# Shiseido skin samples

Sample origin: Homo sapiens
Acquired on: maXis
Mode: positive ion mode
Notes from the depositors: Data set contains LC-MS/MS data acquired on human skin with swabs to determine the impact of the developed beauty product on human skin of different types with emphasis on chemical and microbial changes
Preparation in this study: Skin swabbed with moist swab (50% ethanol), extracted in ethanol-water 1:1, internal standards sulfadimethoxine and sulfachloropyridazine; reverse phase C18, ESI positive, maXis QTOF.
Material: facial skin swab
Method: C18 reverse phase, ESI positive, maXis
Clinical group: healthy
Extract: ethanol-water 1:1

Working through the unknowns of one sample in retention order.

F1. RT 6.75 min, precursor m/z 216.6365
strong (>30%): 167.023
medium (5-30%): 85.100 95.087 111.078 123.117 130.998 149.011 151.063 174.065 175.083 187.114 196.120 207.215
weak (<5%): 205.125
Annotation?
Formula: undetermined. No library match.

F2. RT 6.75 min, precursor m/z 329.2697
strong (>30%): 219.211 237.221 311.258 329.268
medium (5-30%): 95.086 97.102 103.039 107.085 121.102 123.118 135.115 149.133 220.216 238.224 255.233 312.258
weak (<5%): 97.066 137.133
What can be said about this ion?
Likely the lipid MG 16:1 (C19H36O4, [M+H]+). Confidence 0.78.
Assigned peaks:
  329.268 C19H37O4+ precursor
  311.258 C19H35O3+
  255.233 C16H31O2+
  237.221 C16H29O+
  219.211 C16H27+
  149.133 C11H17+
  137.133 C10H17+
  123.118 C9H15+
  121.102 C9H13+
  107.085 C8H11+
  103.039 C4H7O3+
  97.102 C7H13+
  97.066 C6H9O+
  95.086 C7H11+

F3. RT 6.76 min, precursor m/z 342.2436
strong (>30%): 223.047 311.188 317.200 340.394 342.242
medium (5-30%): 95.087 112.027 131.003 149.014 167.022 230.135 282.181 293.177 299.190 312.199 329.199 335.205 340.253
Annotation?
By mass alone: 95.087 C7H11+. Formula: undetermined. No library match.

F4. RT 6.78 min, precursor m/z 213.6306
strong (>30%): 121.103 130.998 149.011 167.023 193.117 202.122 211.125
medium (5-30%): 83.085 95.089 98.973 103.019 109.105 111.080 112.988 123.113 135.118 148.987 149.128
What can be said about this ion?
Formula: undetermined. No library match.

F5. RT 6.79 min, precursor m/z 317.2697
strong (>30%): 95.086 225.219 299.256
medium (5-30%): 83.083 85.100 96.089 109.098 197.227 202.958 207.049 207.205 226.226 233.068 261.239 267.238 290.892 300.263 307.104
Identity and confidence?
Likely formula C18H36O4 ([M+H]+, ion C18H37O4+). This scan alone may not settle the call. Confidence 0.77.
Assigned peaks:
  299.256 C18H35O3+
  225.219 C15H29O+
  197.227 C14H29+
  95.086 C7H11+
  85.100 C6H13+

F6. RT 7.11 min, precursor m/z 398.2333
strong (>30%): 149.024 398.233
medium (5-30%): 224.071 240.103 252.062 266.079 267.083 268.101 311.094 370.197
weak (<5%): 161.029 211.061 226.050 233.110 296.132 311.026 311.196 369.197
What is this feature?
[M+H]+ of C24H31NO4; best candidate, uncertain: Diethylamino hydroxybenzoyl hexyl benzoate, CCCCCCOC(=O)c1ccccc1C(=O)c1ccc(N(CC)CC)cc1O. Class: Benzene and substituted derivatives. Confidence 0.56.
Assigned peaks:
  398.233 C24H32NO4+ precursor
  296.132 C18H18NO3+
  240.103 C15H14NO2+
  226.050 C13H8NO3+
  224.071 C14H10NO2+
  149.024 C8H5O3+
Ranked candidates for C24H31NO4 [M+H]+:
  Diethylamino hydroxybenzoyl hexyl benzoate, CCCCCCOC(=O)c1ccccc1C(=O)c1ccc(N(CC)CC)cc1O 56%
  2-[4-[ethyl(octyl)amino]-2-hydroxybenzoyl]benzoic acid, CCCCCCCCN(CC)c1ccc(C(=O)c2ccccc2C(=O)O)c(O)c1 9%
  CCN(CC)c1ccc(C(=O)c2ccccc2C(=O)OCC(C)(C)CC)c(O)c1 6%
  hexyl 2-[5-(diethylamino)-2-hydroxybenzoyl]benzoate, CCCCCCOC(=O)c1ccccc1C(=O)c1cc(N(CC)CC)ccc1O 6%
  none of these 23%

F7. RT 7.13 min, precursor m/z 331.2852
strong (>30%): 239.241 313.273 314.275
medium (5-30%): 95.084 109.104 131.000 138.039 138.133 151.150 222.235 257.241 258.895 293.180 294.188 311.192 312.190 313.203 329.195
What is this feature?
Composition C19H39O4+; not identified further. Some main peaks are unassigned, so the spectrum may be mixed.

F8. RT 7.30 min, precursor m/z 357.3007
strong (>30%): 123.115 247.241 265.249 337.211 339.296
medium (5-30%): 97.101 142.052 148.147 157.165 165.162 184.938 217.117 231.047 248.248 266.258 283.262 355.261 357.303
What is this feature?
Composition C21H41O4+; not identified further. Some main peaks are unassigned, so the spectrum may be mixed.
